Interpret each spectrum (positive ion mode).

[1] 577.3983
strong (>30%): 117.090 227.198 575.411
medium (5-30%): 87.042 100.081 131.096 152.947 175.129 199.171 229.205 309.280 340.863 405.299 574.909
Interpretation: Tentative composition C30H57O10+. A better scan would help confirm this. Much of the strong signal is not assigned to this ion. It comes off at 8.6 min.

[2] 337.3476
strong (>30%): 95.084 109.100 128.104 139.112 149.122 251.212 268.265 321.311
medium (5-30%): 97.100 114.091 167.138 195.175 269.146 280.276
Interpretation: Fragments with one fitting formula: 139.112 C9H15O+, 109.100 C8H13+, 97.100 C7H13+. Formula: undetermined. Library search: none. It comes off at 8.6 min.

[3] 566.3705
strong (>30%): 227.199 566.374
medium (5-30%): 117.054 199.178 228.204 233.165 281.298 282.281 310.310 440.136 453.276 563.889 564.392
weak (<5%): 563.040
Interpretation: Fragments with one fitting formula: 117.054 C5H9O3+. Formula: undetermined. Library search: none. It comes off at 8.6 min.

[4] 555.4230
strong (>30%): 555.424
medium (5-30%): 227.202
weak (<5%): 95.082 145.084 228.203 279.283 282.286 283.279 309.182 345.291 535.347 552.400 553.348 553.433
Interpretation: Composition C30H60NaO7+; not identified further. A better scan would help confirm this. It comes off at 8.7 min.

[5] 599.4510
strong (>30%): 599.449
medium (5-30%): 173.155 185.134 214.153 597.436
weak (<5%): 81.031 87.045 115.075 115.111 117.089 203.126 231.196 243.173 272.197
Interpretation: Tentative composition C32H64NaO8+. A better scan would help confirm this. It comes off at 8.7 min.

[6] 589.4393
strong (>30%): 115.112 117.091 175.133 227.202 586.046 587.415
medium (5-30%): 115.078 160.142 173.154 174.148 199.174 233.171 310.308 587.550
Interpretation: Fragments with one fitting formula: 173.154 C10H21O2+, 117.091 C6H13O2+. Formula: undetermined. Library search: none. It comes off at 8.7 min.

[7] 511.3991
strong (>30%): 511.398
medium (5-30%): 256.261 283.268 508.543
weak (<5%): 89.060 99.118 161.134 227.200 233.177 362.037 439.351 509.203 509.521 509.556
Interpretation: Tentative composition C28H56NaO6+. A better scan would help confirm this. It comes off at 8.7 min.

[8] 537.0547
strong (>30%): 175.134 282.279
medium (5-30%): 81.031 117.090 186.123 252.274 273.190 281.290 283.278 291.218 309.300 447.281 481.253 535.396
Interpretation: Formula: undetermined. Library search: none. It comes off at 8.7 min.

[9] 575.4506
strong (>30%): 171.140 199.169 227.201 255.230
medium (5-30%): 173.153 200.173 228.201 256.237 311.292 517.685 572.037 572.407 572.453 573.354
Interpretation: Composition C32H63O8+; not identified further. A better scan would help confirm this. It comes off at 8.7 min.
Assigned peaks: 173.153: C10H21O2+; 199.169: C12H23O2+; 227.201: C14H27O2+; 255.230: C16H31O2+; 311.292: C20H39O2+
Candidates for C32H62O8 [M+H]+, with the chance of each: CCCCCCCCCCCC(=O)OCCOCCOCCOCCOCCOC(=O)CCCCCCCCC 0.10; something else 0.90

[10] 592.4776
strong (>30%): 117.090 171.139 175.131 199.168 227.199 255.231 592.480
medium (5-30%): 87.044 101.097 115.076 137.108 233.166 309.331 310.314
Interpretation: Tentative composition C32H66NO8+. It comes off at 8.7 min.
Assigned peaks: 87.044: C4H7O2+; 101.097: C6H13O+; 115.076: C6H11O2+; 117.090: C6H13O2+; 171.139: C10H19O2+; 175.131: C9H19O3+; 199.168: C12H23O2+; 227.199: C14H27O2+; 255.231: C16H31O2+; 592.480: C32H66NO8+ (precursor)

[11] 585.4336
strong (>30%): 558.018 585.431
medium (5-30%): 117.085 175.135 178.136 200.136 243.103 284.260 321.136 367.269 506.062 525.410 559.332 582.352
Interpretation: Neutral losses: C2H4O2 to 525.410. Formula: undetermined. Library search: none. It comes off at 8.7 min.

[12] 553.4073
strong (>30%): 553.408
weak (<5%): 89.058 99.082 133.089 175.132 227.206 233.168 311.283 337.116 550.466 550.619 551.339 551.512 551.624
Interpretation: Tentative composition C30H58NaO7+. This ion alone may not settle the call. It comes off at 8.8 min.

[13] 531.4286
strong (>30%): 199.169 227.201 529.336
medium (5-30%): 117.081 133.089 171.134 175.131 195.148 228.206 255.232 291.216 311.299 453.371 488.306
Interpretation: Tentative composition C30H59O7+. A better scan would help confirm this. It comes off at 8.8 min.
Assigned peaks: 175.131: C9H19O3+; 199.169: C12H23O2+; 227.201: C14H27O2+; 255.232: C16H31O2+; 291.216: C15H31O5+

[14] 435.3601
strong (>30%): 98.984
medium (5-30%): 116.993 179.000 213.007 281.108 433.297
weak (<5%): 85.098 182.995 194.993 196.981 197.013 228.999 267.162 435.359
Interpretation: Tentatively Tris(2-ethylhexyl)phosphate, CCCCC(CC)COP(=O)(OCC(CC)CCCC)OCC(CC)CCCC (C24H51O4P, [M+H]+). It comes off at 8.8 min.
Assigned peaks: 98.984: H4O4P+; 435.359: C24H52O4P+ (precursor)
Candidates for C24H51O4P [M+H]+, with the chance of each: Tris(2-ethylhexyl)phosphate, CCCCC(CC)COP(=O)(OCC(CC)CCCC)OCC(CC)CCCC 0.64; dodecyl dihexyl phosphate, CCCCCCCCCCCCOP(=O)(OCCCCCC)OCCCCCC 0.08; trioctyl phosphate, CCCCCCCCOP(=O)(OCCCCCCCC)OCCCCCCCC 0.06; didodecyl hydrogen phosphate, CCCCCCCCCCCCOP(=O)(O)OCCCCCCCCCCCC 0.03; something else 0.19

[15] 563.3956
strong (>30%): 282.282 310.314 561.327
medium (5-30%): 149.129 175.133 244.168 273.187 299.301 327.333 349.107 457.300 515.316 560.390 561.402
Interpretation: Tentative composition C33H55O7+. A better scan would help confirm this. Much of the strong signal is not assigned to this ion. It comes off at 8.8 min.

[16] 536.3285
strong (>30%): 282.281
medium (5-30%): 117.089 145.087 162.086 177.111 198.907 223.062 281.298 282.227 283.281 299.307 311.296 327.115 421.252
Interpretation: Fragments with one fitting formula: 145.087 C7H13O3+. Formula: undetermined. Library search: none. It comes off at 8.9 min.

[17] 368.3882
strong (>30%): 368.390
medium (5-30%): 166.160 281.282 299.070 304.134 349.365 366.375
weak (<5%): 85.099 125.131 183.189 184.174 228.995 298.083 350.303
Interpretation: Tentative composition C24H50NO+. It comes off at 8.9 min.

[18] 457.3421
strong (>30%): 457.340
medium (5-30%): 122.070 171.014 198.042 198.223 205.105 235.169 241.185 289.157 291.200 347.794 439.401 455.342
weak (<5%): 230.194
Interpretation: Tentative composition C28H45N2O3+. A better scan would help confirm this. It comes off at 8.9 min.

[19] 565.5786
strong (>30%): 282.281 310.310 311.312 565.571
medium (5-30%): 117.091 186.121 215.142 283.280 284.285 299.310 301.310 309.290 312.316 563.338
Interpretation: Formula: undetermined. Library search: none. It comes off at 8.9 min.

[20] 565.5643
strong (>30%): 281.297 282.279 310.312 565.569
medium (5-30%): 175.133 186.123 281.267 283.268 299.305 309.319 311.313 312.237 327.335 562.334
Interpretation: Tentative composition C36H73N2O2+. A better scan would help confirm this. It comes off at 8.9 min.
Assigned peaks: 282.279: C18H36NO+; 299.305: C18H39N2O+; 310.312: C20H40NO+; 327.335: C20H43N2O+; 565.569: C36H73N2O2+ (precursor)
Candidates for C36H72N2O2 [M+H]+, with the chance of each: N-[2-(hexadecanoylamino)ethyl]octadecanamide, CCCCCCCCCCCCCCCCCC(=O)NCCNC(=O)CCCCCCCCCCCCCCC 0.27; N-[4-(hexadecanoylamino)butyl]hexadecanamide, CCCCCCCCCCCCCCCC(=O)NCCCCNC(=O)CCCCCCCCCCCCCCC 0.14; something else 0.59

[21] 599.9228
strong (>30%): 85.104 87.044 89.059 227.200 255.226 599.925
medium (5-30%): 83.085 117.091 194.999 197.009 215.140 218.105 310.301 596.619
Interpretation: Fragments with one fitting formula: 89.059 C4H9O2+, 87.044 C4H7O2+, 83.085 C6H11+. Possible markers: 89.059 (polyethylene glycol unit). Formula: undetermined. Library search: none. It comes off at 9.0 min.

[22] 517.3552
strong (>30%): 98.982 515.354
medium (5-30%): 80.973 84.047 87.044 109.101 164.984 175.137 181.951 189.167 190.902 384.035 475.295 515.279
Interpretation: Fragments with one fitting formula: 109.101 C8H13+, 87.044 C4H7O2+. Formula: undetermined. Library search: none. It comes off at 9.1 min.

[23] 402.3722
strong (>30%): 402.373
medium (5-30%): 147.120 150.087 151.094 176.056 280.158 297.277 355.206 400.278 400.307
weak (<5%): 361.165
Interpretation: Tentative composition C27H48NO+. A better scan would help confirm this. It comes off at 9.1 min.

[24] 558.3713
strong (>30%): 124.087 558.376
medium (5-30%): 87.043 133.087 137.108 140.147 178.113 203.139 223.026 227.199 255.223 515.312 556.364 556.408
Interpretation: Fragments with one fitting formula: 137.108 C8H13N2+, 133.087 C6H13O3+, 87.043 C4H7O2+. Possible markers: 133.087 (polyethylene glycol unit). Formula: undetermined. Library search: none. It comes off at 9.1 min.

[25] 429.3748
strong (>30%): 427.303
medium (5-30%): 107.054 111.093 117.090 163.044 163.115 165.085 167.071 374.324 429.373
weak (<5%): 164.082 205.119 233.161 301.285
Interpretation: Composition C29H49O2+; not identified further. A better scan would help confirm this. Much of the strong signal is not assigned to this ion. It comes off at 9.1 min.

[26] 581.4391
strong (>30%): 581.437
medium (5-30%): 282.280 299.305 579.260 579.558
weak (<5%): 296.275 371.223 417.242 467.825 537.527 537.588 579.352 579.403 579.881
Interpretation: Tentative composition C32H62NaO7+. A better scan would help confirm this. It comes off at 9.2 min.

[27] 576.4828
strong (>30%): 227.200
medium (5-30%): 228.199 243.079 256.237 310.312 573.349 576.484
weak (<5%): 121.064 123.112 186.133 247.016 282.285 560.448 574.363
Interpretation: Tentative composition C32H66NO7+. It comes off at 9.2 min.
Assigned peaks: 227.200: C14H27O2+; 576.484: C32H66NO7+ (precursor)

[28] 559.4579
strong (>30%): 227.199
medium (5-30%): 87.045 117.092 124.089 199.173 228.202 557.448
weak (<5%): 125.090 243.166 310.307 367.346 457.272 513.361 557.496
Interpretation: Tentative composition C32H63O7+. It comes off at 9.2 min.
Assigned peaks: 87.045: C4H7O2+; 227.199: C14H27O2+

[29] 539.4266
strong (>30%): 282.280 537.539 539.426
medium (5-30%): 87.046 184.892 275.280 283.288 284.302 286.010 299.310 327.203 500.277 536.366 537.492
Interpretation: Tentative composition C30H60NaO6+. This ion alone may not settle the call. Much of the strong signal is not assigned to this ion. It comes off at 9.2 min.

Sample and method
Species: Homo sapiens
MS platform: maXis
Study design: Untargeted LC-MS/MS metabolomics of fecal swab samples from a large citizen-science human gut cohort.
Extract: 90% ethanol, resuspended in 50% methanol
Clinical group: healthy
Material: feces
Data set: AmericanGut3K dataset
